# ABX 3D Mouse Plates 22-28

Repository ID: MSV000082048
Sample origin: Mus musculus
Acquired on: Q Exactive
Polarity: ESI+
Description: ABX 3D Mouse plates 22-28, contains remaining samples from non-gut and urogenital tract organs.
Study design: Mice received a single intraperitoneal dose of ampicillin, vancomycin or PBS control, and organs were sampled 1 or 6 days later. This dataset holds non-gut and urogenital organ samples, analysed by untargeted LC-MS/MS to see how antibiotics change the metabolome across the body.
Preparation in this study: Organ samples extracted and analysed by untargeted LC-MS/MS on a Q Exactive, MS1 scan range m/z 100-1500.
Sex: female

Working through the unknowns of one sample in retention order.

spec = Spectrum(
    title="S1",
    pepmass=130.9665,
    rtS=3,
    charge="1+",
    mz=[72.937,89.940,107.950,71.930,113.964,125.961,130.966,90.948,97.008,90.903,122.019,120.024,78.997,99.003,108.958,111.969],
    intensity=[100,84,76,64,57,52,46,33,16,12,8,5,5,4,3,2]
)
Reads as inorganic or metal-containing ion. Confidence 0.80.

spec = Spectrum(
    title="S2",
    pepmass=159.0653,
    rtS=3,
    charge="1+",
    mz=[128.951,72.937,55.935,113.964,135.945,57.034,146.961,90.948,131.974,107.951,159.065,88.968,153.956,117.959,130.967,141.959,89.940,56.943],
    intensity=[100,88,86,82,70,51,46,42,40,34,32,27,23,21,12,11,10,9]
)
Best ion formula, uncertain: C7H11O4+. This scan alone may not settle the call. Some main peaks are unassigned, so the spectrum may be mixed.

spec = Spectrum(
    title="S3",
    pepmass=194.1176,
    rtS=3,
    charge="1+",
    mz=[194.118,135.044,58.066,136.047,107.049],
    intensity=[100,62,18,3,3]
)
Mass differences fit C3H9N to 135.044. Fragments: 135.044 C8H7O2+, 107.049 C7H7O+, 58.066 C3H8N+. Tentatively (4-carboxyphenyl)methyl-trimethylazanium, C[N+](C)(C)Cc1ccc(C(=O)O)cc1 (C11H16NO2, [M]+). Confidence 0.58.
Chance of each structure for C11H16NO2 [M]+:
  (4-carboxyphenyl)methyl-trimethylazanium, C[N+](C)(C)Cc1ccc(C(=O)O)cc1: 0.58
  (3-carboxyphenyl)methyl-trimethylazanium, C[N+](C)(C)Cc1cccc(C(=O)O)c1: 0.06
  not listed: 0.36

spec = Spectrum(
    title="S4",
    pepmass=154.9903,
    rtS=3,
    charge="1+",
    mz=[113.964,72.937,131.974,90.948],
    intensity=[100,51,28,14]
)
Reads as inorganic or metal-containing ion. Confidence 0.80.

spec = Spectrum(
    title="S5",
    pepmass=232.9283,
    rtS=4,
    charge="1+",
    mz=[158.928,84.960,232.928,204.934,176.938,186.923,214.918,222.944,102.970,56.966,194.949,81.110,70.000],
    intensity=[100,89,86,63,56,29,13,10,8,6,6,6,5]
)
Reads as inorganic or metal-containing ion. Confidence 0.80.

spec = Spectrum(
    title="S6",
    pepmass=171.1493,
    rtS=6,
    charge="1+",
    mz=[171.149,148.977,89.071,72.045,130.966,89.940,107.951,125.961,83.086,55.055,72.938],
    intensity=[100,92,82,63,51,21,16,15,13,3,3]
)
Peaks explained: 89.071 C3H9N2O+, 72.045 C3H6NO+. Best ion formula, uncertain: C9H19N2O+.

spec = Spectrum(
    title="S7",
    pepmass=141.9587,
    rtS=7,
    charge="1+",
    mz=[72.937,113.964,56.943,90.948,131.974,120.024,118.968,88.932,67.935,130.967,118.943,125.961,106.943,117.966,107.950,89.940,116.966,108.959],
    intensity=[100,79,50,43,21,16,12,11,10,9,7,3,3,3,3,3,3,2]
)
Reads as inorganic or metal-containing ion. Confidence 0.80.

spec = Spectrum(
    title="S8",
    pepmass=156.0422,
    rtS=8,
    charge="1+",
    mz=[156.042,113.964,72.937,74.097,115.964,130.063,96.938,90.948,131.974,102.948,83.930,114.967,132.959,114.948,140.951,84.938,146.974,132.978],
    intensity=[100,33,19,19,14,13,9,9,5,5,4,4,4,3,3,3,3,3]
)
Reads as inorganic or metal-containing ion. This scan alone may not settle the call. Confidence 0.78.

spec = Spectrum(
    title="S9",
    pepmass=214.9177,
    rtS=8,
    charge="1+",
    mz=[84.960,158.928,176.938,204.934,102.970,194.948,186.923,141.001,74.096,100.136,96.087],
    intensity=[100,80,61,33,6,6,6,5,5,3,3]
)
Reads as inorganic or metal-containing ion. Confidence 0.80.

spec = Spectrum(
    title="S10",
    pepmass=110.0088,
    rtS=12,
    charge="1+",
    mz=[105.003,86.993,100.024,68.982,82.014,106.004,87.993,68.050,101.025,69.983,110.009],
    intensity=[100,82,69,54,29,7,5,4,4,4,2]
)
Likely magnesium adduct ion: MgC3H4NO2+. Confidence 0.96.

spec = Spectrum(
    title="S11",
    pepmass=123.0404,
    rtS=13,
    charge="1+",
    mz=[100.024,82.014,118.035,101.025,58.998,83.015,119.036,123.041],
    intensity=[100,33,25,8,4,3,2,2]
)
Likely magnesium adduct ion: MgC4H7N2O+. Confidence 0.89.

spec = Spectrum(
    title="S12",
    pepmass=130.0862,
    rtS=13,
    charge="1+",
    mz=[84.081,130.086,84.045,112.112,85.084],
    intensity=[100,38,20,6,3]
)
Mass differences fit CH2O2 to 84.081, C2H6O to 84.045. Fragment formulas: 84.081 C5H10N+, 84.045 C4H6NO+. Tentatively Pipecolic acid, O=C(O)C1CCCCN1 (C6H11NO2, [M+H]+). Confidence 0.69.
Chance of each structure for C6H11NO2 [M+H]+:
  Pipecolic acid, O=C(O)C1CCCCN1: 0.69
  not listed: 0.31

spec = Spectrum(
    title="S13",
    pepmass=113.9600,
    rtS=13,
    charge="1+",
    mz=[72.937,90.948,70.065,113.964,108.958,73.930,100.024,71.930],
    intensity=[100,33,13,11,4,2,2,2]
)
Reads as inorganic or metal-containing ion. Confidence 0.80.

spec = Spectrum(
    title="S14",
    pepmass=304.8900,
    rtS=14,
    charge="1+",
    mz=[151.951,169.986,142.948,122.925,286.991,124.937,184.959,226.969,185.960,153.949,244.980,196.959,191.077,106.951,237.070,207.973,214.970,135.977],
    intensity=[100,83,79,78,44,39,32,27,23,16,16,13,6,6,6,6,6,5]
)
Reads as inorganic or metal-containing ion. Confidence 0.80.

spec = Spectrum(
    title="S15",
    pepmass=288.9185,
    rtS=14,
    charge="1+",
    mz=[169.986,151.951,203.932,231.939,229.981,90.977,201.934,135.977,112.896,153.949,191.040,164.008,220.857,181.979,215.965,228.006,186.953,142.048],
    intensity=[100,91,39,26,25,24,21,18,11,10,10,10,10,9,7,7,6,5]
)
Reads as inorganic or metal-containing ion. Confidence 0.80.

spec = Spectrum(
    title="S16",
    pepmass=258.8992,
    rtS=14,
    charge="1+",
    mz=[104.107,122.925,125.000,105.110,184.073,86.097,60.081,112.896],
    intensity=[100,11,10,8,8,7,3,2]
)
Not annotated.

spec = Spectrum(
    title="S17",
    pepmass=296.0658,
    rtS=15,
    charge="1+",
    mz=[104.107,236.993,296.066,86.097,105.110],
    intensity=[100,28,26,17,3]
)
Mass differences fit C3H9N to 236.993. Fragment formulas: 236.993 C5H11KO6P+, 104.107 C5H14NO+, 86.097 C5H12N+. Likely Glycero-3-phosphocholine, C[N+](C)(C)CCOP(=O)([O-])OCC(O)CO (C8H20NO6P, [M+K]+). Likely class: Glycerophospholipids. Confidence 0.87.
Chance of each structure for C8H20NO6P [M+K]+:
  Glycero-3-phosphocholine, C[N+](C)(C)CCOP(=O)([O-])OCC(O)CO: 0.87
  not listed: 0.13

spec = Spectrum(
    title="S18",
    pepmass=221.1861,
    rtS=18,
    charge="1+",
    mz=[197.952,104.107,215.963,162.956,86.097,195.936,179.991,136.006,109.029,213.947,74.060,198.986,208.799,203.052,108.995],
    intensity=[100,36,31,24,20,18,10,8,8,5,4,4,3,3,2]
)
By mass alone: 104.107 C5H14NO+, 86.097 C5H12N+.

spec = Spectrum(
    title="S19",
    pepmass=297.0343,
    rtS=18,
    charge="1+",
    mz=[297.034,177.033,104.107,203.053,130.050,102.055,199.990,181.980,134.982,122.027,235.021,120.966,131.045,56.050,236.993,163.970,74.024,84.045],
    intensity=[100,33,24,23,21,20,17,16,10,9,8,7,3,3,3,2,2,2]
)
Mass differences fit C6H10O5 to 134.982. The ion is C7H15NaO9P+. Another ion of the same compound would help confirm this.

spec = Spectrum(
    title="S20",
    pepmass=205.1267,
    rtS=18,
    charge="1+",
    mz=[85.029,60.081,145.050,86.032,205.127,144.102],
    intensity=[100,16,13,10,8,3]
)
The ion is C9H18NO4+. Likely class: Carboxylic acids and derivatives. What was isolated is the M+1 isotope of that ion. Confidence 0.98.

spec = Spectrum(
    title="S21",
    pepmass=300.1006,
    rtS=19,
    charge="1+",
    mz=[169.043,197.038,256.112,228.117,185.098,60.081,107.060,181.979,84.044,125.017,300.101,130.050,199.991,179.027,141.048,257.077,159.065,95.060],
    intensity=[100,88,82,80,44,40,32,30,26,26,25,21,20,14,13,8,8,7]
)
Mass differences fit CO2 to 256.112. By mass alone: 130.050 C5H8NO3+, 107.060 C6H7N2+, 95.060 C5H7N2+, 84.044 C4H6NO+, 60.081 C3H10N+. Candidate ion formulas, none certain: C12H18N3O4S+, score 0.38.

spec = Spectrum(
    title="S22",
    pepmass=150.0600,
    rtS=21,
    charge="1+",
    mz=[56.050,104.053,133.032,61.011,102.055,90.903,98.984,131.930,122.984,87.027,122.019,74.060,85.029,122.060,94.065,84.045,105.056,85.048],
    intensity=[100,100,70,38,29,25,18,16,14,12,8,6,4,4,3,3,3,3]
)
Assigned ions: 104.053 C4H10NS+, 56.050 C3H6N+. Likely formula C5H11NO2S ([M+H]+, ion C5H12NO2S+). Likely class: Carboxylic acids and derivatives. Confidence 0.84.
Chance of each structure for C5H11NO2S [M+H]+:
  Methionine, CSCCC(N)C(=O)O: 0.15
  not listed: 0.85

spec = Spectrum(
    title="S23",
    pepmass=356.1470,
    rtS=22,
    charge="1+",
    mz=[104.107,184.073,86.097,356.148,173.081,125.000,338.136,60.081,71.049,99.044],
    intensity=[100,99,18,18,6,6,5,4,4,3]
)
Peaks explained: 338.136 C13H25NO7P+, 184.073 C5H15NO4P+, 173.081 C8H13O4+, 125.000 C2H6O4P+, 104.107 C5H14NO+, 86.097 C5H12N+. A weak lead: LPC 5:1;O, C13H26NO8P, [M+H]+. Confidence 0.90.

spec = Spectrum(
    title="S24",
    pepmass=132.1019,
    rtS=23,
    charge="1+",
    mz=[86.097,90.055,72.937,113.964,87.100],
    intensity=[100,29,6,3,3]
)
Mass differences fit C3H6 to 90.055, CH2O2 to 86.097. Main product ions: 90.055 C3H8NO2+, 86.097 C5H12N+. [M+H]+ of C6H13NO2; a weak lead is Leucine, CC(C)CC(N)C(=O)O or something close to it. Likely class: Carboxylic acids and derivatives. Confidence 0.55.
Chance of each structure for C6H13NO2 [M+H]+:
  Leucine, CC(C)CC(N)C(=O)O: 0.55
  Isoleucine, CCC(C)C(N)C(=O)O: 0.06
  not listed: 0.39

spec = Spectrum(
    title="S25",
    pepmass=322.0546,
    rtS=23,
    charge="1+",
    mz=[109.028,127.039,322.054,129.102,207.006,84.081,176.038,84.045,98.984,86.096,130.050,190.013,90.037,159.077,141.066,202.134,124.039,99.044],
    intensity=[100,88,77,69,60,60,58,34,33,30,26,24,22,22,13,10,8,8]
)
Mass differences fit C5H8O4 to 190.013. Best ion formula, uncertain: C10H13KN5O5+. Another ion of the same compound would help confirm this. Confidence 0.52.
